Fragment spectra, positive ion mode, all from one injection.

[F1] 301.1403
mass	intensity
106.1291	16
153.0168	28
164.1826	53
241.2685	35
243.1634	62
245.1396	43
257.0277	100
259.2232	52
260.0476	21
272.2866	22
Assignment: Ion formula C16H22NaO4+; adduct and structure open. Another ion of the same compound would help confirm this. Eluted at 25.7 min.

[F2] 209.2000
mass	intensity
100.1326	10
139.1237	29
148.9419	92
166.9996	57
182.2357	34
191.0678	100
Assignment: Tentative composition C13H25N2+. A better scan would help confirm this. Much of the strong signal is not assigned to this ion. Eluted at 25.4 min.

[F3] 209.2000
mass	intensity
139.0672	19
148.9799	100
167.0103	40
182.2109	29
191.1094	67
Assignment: Ion formula C13H25N2+; adduct and structure open. A better scan would help confirm this. Much of the strong signal is not assigned to this ion. Eluted at 25.7 min.

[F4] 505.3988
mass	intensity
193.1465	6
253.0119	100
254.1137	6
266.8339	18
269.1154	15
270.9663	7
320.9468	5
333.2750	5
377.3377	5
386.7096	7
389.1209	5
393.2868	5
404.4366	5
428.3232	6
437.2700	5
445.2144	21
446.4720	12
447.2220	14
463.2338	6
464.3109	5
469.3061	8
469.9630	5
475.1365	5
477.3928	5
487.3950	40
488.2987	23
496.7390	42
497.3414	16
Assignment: Tentative composition C30H53N2O4+. A better scan would help confirm this. Eluted at 25.7 min.

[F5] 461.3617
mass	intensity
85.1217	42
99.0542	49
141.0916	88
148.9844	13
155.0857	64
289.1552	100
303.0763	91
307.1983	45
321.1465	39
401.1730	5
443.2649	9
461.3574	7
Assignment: Tentative composition C29H49O4+. A better scan would help confirm this. Much of the strong signal is not assigned to this ion. Eluted at 25.4 min.

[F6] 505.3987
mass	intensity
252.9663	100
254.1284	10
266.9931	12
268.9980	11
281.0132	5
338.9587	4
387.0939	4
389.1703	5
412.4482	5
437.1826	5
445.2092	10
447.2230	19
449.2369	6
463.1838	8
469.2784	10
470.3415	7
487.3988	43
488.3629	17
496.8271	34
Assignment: Tentative composition C30H53N2O4+. A better scan would help confirm this. Eluted at 26.2 min.

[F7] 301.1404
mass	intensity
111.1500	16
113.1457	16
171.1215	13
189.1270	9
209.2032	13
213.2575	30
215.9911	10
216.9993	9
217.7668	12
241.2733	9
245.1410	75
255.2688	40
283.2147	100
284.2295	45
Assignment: Tentative composition C16H22NaO4+. A better scan would help confirm this. Eluted at 25.6 min.

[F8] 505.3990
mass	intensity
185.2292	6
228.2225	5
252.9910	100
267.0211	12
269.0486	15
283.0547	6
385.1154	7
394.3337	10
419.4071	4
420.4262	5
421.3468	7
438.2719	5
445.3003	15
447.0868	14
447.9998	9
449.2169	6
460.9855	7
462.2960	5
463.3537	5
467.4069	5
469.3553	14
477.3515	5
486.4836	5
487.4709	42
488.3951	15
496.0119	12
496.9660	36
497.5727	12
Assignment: Tentative composition C30H53N2O4+. A better scan would help confirm this. Eluted at 25.5 min.

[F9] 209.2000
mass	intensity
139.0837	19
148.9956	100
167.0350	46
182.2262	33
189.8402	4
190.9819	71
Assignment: Ion formula C13H25N2+; adduct and structure open. A better scan would help confirm this. Much of the strong signal is not assigned to this ion. Eluted at 26.3 min.

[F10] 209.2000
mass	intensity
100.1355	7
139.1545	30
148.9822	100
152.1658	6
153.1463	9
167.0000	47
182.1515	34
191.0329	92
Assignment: Ion formula C13H25N2+; adduct and structure open. A better scan would help confirm this. Much of the strong signal is not assigned to this ion. Eluted at 25.5 min.

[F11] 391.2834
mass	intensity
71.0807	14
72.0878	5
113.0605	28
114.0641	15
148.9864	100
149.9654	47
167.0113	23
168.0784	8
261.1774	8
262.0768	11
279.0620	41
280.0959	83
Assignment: Tentative composition C24H39O4+. A better scan would help confirm this. Much of the strong signal is not assigned to this ion. Eluted at 26.2 min.

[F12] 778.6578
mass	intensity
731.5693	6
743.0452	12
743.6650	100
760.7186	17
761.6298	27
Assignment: Tentative composition C47H88NO7+. A better scan would help confirm this. Much of the strong signal is not assigned to this ion. Eluted at 26.5 min.

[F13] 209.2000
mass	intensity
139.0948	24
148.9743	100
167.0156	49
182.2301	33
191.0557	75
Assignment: Ion formula C13H25N2+; adduct and structure open. A better scan would help confirm this. Much of the strong signal is not assigned to this ion. Eluted at 26.2 min.

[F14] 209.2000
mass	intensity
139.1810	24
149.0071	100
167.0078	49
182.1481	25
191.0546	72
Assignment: Tentative composition C13H25N2+. A better scan would help confirm this. Much of the strong signal is not assigned to this ion. Eluted at 25.9 min.

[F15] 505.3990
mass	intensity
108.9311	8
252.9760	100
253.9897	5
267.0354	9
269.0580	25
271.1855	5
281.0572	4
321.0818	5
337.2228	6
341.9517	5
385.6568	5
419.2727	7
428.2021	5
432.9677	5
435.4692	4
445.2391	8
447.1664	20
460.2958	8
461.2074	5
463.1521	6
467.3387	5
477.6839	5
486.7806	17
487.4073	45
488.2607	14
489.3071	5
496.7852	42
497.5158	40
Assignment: Tentative composition C30H53N2O4+. A better scan would help confirm this. Much of the strong signal is not assigned to this ion. Eluted at 26.0 min.

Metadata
Acquired on: LTQ Velos ETD
Run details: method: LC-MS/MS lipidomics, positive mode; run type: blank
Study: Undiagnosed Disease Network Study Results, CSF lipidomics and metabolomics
